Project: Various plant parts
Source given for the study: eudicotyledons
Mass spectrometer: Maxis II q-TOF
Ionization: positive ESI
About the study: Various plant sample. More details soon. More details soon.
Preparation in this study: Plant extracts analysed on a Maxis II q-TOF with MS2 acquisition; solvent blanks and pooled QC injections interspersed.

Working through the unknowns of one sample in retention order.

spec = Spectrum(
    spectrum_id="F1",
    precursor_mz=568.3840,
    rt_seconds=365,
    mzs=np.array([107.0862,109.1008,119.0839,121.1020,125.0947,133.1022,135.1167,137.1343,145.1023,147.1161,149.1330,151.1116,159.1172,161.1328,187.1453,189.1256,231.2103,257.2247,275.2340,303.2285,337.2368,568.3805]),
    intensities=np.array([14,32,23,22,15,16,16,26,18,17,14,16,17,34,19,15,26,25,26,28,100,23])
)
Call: Small ions: 145.1023 C11H13+, 107.0862 C8H11+. Formula: undetermined. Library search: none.

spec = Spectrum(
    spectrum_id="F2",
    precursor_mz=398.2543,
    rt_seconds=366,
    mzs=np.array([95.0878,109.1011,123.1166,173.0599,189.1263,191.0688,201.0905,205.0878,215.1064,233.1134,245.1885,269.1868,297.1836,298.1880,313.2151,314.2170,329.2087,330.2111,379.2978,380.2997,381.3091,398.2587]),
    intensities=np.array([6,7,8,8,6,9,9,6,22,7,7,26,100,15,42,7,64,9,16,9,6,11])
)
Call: Small ions: 109.1011 C8H13+. Formula: undetermined. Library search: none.

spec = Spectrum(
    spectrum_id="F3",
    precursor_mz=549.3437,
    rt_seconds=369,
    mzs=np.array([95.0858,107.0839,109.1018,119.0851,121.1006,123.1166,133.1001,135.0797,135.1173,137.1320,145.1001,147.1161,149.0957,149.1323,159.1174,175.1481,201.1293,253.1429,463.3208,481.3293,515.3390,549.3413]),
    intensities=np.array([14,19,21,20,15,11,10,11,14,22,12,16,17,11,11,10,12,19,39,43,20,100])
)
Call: Tentative composition C31H49O8+.

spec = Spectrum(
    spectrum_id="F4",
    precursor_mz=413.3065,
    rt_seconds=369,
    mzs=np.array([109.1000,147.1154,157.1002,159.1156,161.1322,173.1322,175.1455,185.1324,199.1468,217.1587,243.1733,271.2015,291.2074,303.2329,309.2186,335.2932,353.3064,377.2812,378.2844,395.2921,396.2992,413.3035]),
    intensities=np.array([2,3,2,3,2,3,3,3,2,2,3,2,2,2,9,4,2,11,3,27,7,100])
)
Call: Tentative composition C27H41O3+. This ion alone may not settle the call.

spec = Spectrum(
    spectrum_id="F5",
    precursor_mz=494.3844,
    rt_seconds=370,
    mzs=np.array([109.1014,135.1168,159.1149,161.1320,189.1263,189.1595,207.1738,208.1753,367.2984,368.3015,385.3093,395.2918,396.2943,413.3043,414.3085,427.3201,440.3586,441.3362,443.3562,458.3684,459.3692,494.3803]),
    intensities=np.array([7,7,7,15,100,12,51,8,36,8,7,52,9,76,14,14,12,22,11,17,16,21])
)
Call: Tentative composition C29H52NO5+. This scan alone may not settle the call.

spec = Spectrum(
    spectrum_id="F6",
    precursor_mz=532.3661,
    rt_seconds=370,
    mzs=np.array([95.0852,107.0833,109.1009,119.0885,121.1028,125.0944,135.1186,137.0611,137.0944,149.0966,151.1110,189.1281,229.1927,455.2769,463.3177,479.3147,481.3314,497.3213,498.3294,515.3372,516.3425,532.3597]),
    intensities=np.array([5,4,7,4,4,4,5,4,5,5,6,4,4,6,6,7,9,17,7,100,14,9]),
    ion=["C7H11+","","C8H13+","","","","","","","C10H13O+","","","","","","C31H43O4+ (loss of 2 H2O + NH3)","","","","C31H47O6+ (loss of NH3)","","precursor"]
)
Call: Tentative composition C31H50NO6+. This ion alone may not settle the call.

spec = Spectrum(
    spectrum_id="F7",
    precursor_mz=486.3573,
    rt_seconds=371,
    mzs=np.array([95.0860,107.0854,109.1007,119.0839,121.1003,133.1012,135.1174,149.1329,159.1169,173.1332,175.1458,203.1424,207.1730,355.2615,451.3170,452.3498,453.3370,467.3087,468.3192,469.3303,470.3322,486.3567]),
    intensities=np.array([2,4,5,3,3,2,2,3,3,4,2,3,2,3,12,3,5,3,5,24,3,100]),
    ion=["C7H11+","C8H11+","C8H13+","","","","","","","C13H17+","","","","","","","","","","C30H45O4+ (loss of NH3)","","precursor"]
)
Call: Tentative composition C30H48NO4+. This scan alone may not settle the call.
Possible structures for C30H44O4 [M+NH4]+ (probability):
C=C(C)C1CCC2C(=CC3C(=C)C(C(C)CCC=C(C)C(=O)O)CCC32C)C1(C)CCC(=O)O (0.16)
something else (0.84)

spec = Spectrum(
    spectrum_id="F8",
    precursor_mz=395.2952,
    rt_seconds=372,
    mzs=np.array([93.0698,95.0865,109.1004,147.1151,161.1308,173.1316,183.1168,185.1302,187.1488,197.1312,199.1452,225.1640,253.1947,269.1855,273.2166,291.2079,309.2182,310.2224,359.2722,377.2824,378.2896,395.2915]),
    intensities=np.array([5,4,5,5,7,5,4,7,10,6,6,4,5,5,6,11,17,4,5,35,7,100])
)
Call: Small ions: 95.0865 C7H11+, 93.0698 C7H9+. Formula: undetermined. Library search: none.

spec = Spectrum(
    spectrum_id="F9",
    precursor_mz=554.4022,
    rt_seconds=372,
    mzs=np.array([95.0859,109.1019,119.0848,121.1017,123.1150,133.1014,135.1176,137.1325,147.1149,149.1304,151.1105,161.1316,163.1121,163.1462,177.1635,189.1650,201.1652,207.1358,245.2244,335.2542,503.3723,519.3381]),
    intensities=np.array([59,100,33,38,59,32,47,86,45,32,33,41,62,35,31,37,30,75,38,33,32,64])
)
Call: Small ions: 137.1325 C10H17+, 109.1019 C8H13+, 95.0859 C7H11+. Ranked ion formulas (unconfirmed): C29H57NNaO7+ (score 0.08, explains 86%). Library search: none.

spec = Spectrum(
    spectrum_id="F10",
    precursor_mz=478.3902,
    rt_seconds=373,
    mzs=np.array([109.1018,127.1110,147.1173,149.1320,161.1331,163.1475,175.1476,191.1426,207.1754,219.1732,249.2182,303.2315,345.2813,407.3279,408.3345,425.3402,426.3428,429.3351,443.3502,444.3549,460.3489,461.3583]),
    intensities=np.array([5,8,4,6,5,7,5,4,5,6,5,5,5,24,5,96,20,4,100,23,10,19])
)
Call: Tentative composition C29H52NO4+. This scan alone may not settle the call.

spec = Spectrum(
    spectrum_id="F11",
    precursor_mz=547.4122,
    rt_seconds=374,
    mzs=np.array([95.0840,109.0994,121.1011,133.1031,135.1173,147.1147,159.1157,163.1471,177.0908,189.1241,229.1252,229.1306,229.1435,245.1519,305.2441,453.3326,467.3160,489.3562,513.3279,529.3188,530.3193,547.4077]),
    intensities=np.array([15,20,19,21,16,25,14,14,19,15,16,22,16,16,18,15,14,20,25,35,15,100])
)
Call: Formula: undetermined. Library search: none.

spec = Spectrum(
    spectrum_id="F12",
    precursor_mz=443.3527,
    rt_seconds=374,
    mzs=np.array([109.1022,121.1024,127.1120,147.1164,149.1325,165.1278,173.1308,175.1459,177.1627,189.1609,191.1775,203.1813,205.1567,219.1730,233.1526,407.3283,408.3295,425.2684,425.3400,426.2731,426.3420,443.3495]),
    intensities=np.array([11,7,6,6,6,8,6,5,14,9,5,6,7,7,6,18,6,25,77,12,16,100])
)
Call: Small ions: 109.1022 C8H13+. Formula: undetermined. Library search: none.

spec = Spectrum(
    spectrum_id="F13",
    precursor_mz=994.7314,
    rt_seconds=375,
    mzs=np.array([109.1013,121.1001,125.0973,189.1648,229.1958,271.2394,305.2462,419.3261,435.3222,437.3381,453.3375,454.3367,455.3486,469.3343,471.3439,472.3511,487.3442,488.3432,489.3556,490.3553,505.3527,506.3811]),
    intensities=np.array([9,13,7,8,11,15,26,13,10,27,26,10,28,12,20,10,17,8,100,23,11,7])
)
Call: Small ions: 125.0973 C8H13O+, 109.1013 C8H13+. Formula: undetermined. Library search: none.

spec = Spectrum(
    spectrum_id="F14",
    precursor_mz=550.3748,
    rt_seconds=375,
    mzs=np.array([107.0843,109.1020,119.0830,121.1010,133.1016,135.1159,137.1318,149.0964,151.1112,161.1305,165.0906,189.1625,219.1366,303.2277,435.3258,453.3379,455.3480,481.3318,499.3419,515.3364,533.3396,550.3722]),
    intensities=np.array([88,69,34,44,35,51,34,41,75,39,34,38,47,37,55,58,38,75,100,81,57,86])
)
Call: Ion C31H52NO7+, likely [M+NH4]+ of C31H48O7; structure open.

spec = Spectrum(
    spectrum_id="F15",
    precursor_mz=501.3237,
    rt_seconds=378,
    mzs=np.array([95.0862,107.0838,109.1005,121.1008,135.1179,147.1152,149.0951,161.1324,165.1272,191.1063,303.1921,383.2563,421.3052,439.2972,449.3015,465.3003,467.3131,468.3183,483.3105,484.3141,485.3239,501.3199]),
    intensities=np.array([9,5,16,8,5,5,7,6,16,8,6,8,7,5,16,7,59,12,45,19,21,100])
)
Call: Tentative composition C30H45O6+. This ion alone may not settle the call.

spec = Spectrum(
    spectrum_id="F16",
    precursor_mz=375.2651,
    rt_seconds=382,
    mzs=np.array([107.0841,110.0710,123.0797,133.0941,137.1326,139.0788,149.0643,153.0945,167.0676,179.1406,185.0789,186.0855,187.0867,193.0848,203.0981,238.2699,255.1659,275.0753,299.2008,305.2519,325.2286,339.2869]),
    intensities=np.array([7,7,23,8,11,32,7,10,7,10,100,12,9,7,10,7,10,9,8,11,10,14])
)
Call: Small ions: 137.1326 C10H17+. Formula: undetermined. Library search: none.

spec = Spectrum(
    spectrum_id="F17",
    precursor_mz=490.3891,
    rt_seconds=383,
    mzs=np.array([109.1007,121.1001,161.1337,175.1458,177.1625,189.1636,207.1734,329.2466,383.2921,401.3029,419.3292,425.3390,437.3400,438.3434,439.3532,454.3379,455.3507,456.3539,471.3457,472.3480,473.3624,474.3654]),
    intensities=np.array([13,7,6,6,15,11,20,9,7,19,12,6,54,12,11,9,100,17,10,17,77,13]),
    ion=["C8H13+","","","","","C14H21+","","C22H33O2+ (loss of C8H19NO2)","","","","","","","","","C30H47O3+ (loss of H2O + NH3)","","","","C30H49O4+ (loss of NH3)",""]
)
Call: Ion C30H52NO4+, likely [M+NH4]+ of C30H48O4; structure open. This scan alone may not settle the call.

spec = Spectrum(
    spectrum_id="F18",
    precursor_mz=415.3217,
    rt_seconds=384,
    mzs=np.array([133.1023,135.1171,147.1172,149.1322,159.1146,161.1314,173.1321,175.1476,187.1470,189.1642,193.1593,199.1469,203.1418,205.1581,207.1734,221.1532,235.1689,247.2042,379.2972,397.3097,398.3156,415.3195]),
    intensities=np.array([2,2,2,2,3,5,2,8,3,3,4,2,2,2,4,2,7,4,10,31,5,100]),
    ion=["","","","","","","C13H17+","","","C14H21+","C13H21O+","","","C14H21O+","","C14H21O2+ (loss of C13H22O)","C15H23O2+ (loss of C12H20O)","","","C27H41O2+ (loss of H2O)","","precursor"]
)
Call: Ion C27H43O3+, likely [M+H]+ of C27H42O3; structure open.

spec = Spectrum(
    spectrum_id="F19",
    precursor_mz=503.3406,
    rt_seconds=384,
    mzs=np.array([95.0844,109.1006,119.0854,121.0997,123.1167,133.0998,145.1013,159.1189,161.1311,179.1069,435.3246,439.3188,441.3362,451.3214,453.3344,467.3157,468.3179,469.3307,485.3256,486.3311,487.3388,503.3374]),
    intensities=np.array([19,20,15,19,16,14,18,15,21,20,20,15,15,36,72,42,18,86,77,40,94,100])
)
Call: Tentative composition C30H47O6+. This ion alone may not settle the call.

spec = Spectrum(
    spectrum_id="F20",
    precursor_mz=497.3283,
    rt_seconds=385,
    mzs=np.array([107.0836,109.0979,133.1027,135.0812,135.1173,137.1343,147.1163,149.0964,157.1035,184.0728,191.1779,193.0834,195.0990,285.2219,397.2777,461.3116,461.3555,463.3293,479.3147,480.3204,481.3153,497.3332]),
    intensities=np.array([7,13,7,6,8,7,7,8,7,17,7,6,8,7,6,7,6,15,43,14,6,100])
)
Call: Formula: undetermined. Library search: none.

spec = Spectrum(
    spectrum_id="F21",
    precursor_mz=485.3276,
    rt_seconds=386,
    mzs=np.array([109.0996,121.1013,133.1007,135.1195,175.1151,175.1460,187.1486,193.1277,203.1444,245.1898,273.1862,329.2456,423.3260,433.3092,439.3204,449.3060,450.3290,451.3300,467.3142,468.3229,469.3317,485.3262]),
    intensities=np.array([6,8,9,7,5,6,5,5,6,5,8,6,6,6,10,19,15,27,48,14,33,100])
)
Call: Composition C30H45O5+; not identified further.

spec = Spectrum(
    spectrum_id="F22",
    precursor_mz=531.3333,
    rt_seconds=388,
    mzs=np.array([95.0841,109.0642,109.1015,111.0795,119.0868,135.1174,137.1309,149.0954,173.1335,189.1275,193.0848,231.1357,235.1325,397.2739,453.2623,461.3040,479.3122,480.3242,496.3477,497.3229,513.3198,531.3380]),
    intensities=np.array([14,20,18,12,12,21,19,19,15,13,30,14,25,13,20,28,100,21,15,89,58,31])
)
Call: Tentative composition C31H47O7+.
